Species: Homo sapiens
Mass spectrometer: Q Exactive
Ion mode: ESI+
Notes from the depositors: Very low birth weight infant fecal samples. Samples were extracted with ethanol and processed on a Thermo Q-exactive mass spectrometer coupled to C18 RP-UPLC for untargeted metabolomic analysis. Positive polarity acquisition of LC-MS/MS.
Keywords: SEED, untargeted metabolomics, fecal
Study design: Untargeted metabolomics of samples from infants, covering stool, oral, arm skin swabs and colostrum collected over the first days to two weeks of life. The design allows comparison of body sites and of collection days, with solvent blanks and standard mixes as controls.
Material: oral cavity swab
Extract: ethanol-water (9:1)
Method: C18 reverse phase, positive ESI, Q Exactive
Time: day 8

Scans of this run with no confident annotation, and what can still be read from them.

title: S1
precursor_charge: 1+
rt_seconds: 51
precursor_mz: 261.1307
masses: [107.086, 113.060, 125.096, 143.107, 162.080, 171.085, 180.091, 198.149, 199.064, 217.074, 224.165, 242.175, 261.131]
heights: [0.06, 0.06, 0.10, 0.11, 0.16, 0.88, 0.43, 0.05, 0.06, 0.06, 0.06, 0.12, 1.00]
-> Composition C10H22NaO6+; not identified further. Another ion of the same compound would help confirm this.

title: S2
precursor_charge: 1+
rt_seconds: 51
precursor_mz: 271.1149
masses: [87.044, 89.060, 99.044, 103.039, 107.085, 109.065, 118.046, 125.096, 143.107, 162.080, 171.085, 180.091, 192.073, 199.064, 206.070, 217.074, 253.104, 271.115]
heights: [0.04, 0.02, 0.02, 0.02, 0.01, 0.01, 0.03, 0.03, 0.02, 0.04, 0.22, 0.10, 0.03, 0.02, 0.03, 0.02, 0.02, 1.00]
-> C11H20NaO6+; most likely C11H20O6 as [M+Na]+. No structure assigned.

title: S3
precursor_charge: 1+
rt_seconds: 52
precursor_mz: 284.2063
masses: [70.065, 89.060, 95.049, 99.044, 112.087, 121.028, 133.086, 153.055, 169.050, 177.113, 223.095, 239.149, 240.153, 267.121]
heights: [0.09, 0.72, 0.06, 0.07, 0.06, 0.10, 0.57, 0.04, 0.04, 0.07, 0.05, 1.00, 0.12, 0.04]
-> Tentatively 3,6,9,12,15-Pentaoxaheptadecan-1-ol, CCOCCOCCOCCOCCOCCO (C12H26O6, [M+NH4]+). Class: Organooxygen compounds.
Possible structures for C12H26O6 [M+NH4]+ (probability): 3,6,9,12,15-Pentaoxaheptadecan-1-ol, CCOCCOCCOCCOCCOCCO, p=0.52 | something else, p=0.48
Peak assignments: 89.060 C4H9O2+ | 95.049 C6H7O+ | 99.044 C5H7O2+ | 239.149 C10H23O6+
